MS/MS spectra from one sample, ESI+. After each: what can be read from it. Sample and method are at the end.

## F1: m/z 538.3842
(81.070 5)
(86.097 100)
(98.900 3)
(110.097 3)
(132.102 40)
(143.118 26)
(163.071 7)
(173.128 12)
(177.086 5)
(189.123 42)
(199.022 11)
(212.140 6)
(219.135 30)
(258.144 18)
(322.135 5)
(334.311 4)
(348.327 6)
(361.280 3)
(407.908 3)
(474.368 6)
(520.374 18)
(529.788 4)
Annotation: C29H52N3O6+; most likely C29H51N3O6 as [M+H]+. No structure assigned. Estimated probability 0.82. Retention time: 5.4 min.
Assigned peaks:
m/z 81.070 C6H9+
m/z 86.097 C5H12N+
m/z 132.102 C6H14NO2+
m/z 143.118 C7H15N2O+
m/z 163.071 C5H11N2O4+
m/z 173.128 C8H17N2O2+
m/z 177.086 C6H13N2O4+
m/z 189.123 C8H17N2O3+
m/z 199.022 C6H5N3O5+•
m/z 212.140 C10H18N3O2+
m/z 219.135 C9H19N2O4+
m/z 258.144 C11H20N3O4+
m/z 348.327 C23H42NO+
m/z 474.368 C28H48N3O3+ (CH2O2 + H2O lost)
m/z 520.374 C29H50N3O5+ (H2O lost)

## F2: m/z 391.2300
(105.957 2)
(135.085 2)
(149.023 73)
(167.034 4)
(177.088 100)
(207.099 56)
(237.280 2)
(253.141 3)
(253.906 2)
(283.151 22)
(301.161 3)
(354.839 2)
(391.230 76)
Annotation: Likely Hexa(methoxymethyl)melamine, COCN(COC)c1nc(N(COC)COC)nc(N(COC)COC)n1 (C15H30N6O6, [M+H]+). Likely class: Organonitrogen compounds. Estimated probability 0.79. Retention time: 4.6 min.
Assigned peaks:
m/z 149.023 C8H5O3+
m/z 177.088 C7H9N6+
m/z 207.099 C8H11N6O+
m/z 283.151 C13H21N3O4+•
m/z 391.230 precursor
Possible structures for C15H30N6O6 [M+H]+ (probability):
Hexa(methoxymethyl)melamine, COCN(COC)c1nc(N(COC)COC)nc(N(COC)COC)n1: 0.79
none of these: 0.21

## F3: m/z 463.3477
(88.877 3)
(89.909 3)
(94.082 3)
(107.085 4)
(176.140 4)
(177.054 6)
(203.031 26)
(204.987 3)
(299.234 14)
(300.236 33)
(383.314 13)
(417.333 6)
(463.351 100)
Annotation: C25H48N2NaO4+; most likely C25H48N2O4 as [M+Na]+. No structure assigned. This scan alone may not settle the call. Estimated probability 0.78. Retention time: 5.8 min.
Assigned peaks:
m/z 107.085 C8H11+
m/z 176.140 C10H19NNa+
m/z 177.054 C10H9O3+
m/z 463.351 precursor
Possible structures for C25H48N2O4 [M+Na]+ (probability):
CCCCCCCCCCCCCCCC(=O)NC(C(=O)NC(C)C(=O)O)C(C)CC (in silico): 0.05
CCCCCCCCCCCCCCCC(=O)NC(CC(C)C)C(=O)NC(C)C(=O)O (in silico): 0.05
none of these: 0.90

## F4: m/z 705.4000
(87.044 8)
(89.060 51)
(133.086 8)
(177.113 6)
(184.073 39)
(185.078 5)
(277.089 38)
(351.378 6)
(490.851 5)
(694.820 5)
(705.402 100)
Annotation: Small ions: 133.086 C6H13O3+, 89.060 C4H9O2+, 87.044 C4H7O2+. Candidate ion formulas, none certain: C33H62NaO14+ (score 0.18, explains 81%). Retention time: 5.3 min.

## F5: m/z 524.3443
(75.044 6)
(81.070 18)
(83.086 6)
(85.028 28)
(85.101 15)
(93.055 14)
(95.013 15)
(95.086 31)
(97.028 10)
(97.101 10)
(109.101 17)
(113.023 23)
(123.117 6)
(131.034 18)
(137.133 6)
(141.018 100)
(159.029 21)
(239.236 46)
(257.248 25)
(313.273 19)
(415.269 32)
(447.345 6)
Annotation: Small ions: 137.133 C10H17+, 123.117 C9H15+, 113.023 C5H5O3+, 109.101 C8H13+, 97.101 C7H13+, 95.086 C7H11+, 95.013 C5H3O2+, 93.055 C3H9O3+, 85.101 C6H13+, 85.028 C4H5O2+, 83.086 C6H11+, 81.070 C6H9+, 75.044 C3H7O2+. Retention time: 5.3 min.

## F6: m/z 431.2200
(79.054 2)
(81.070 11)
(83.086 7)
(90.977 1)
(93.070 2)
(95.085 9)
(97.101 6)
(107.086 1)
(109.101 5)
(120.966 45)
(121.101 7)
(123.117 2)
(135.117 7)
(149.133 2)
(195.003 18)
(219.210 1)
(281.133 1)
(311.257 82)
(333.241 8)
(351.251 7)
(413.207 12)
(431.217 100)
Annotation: C19H37NaO7P+; most likely C19H37O7P as [M+Na]+. No structure assigned. Likely class: Glycerophospholipids. Estimated probability 0.98. Retention time: 5.2 min.
Assigned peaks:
m/z 81.070 C6H9+
m/z 83.086 C6H11+
m/z 95.085 C7H11+
m/z 97.101 C7H13+
m/z 109.101 C8H13+
m/z 121.101 C9H13+
m/z 135.117 C10H15+
m/z 195.003 C3H9NaO6P+
m/z 311.257 C17H36NaO3+
m/z 333.241 C19H34NaO3+ (H3PO4 lost)
m/z 351.251 C19H36NaO4+ (HPO3 lost)
m/z 413.207 C19H35NaO6P+ (H2O lost)
m/z 431.217 precursor

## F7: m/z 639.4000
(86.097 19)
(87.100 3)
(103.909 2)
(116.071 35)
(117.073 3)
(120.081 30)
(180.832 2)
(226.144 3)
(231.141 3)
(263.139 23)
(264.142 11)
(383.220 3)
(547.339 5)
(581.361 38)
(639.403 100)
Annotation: Small ions: 120.081 C8H10N+, 116.071 C5H10NO2+, 86.097 C5H12N+. Retention time: 5.6 min.

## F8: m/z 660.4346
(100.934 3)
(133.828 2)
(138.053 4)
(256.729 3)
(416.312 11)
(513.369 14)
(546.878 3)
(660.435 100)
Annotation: Best ion formula, uncertain: C38H59N3NaO5+. Estimated probability 0.81. Retention time: 5.7 min.
Assigned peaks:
m/z 138.053 C5H9NNaO2+
m/z 660.435 precursor

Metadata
Organism or sample type: Zea mays
Instrument: Q-Exactive
Study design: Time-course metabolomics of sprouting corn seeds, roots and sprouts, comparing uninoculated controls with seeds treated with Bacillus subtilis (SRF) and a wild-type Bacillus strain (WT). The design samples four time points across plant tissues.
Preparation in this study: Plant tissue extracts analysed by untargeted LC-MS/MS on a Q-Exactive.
Time: time point T1
Material: seed
Treatment: uninoculated control
Title: Corn Time Laps II
Repository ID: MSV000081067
